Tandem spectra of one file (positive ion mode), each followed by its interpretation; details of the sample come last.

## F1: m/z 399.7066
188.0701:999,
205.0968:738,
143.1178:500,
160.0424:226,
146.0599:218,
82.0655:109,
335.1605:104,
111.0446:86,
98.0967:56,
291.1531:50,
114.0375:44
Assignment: Low-mass fragments fit 143.1178 C7H15N2O+, 111.0446 C6H7O2+, 98.0967 C6H12N+, 82.0655 C5H8N+. Observed at 67 s.

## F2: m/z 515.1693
160.0426:999 C6H10NO2S+,
217.0642:747,
220.0426:447 C11H10NO2S+,
515.1699:330 C22H31N2O10S+ (precursor),
335.1064:319 C16H19N2O4S+,
497.1586:289 C22H29N2O9S+ loss of H2O,
91.0542:278 C7H7+,
176.0703:206 C10H10NO2+,
114.0367:199 C5H8NS+,
338.1242:171 C16H20NO7+,
127.0420:130 C9H5N+•,
202.0323:122 C11H8NOS+,
70.0648:98 C4H8N+,
106.9983:94 C2H3O5+
Assignment: Ion formula probably C22H31N2O10S+. Observed at 265 s.

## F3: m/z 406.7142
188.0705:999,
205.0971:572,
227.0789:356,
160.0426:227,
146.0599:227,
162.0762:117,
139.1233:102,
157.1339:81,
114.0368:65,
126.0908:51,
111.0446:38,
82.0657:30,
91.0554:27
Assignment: Low-mass fragments fit 162.0762 C6H12NO4+, 157.1339 C8H17N2O+, 139.1233 C8H15N2+. Observed at 74 s.

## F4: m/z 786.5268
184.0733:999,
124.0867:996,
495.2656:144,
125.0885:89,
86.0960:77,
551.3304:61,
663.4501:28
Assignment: Low-mass fragments fit 124.0867 C6H10N3+, 86.0960 C5H12N+. Observed at 1332 s.

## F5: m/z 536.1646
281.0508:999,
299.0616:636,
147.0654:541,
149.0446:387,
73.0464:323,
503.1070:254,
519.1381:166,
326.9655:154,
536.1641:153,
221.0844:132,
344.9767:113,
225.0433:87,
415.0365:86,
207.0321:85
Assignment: Mass differences fit NH3 to 519.1381. Low-mass fragments fit 149.0446 C5H9O5+, 147.0654 C6H11O4+. Observed at 1222 s.

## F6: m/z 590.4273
590.4230:999 C31H60NO9+ (precursor),
89.0595:393,
573.3969:369,
247.2048:289 C17H27O+,
133.0862:245,
121.0647:190 C8H9O+,
85.1008:109 C6H13+,
291.2305:104,
165.0906:73 C10H13O2+,
147.0795:66 C10H11O+,
335.2575:34
Assignment: Tentatively CCCCCCCCCc1ccc(OCCOCCOCCOCCOCCOCCOCCOCCO)cc1 or a related isomer (C31H56O9, [M+NH4]+). Class: Phenol ethers. Observed at 768 s.
Ranked candidates for C31H56O9 [M+NH4]+: CCCCCCCCCc1ccc(OCCOCCOCCOCCOCCOCCOCCOCCO)cc1, p=0.42; CCCCCCC(C)(C)c1ccc(OCCOCCOCCOCCOCCOCCOCCOCCO)cc1, p=0.07; CCC(C)CCC(CC)c1ccc(OCCOCCOCCOCCOCCOCCOCCOCCO)cc1, p=0.03; other, p=0.48

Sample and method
Source: Mus musculus
MS platform: impact II
Study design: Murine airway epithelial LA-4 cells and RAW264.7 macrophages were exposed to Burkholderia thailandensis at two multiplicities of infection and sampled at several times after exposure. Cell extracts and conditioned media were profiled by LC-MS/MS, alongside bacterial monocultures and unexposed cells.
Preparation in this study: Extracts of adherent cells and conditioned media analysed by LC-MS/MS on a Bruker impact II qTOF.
Sample metadata: time: 0 h post exposure; treatment: exposed to B. thailandensis; dose: MOI 20; material: conditioned medium; strain: RAW264.7
Title: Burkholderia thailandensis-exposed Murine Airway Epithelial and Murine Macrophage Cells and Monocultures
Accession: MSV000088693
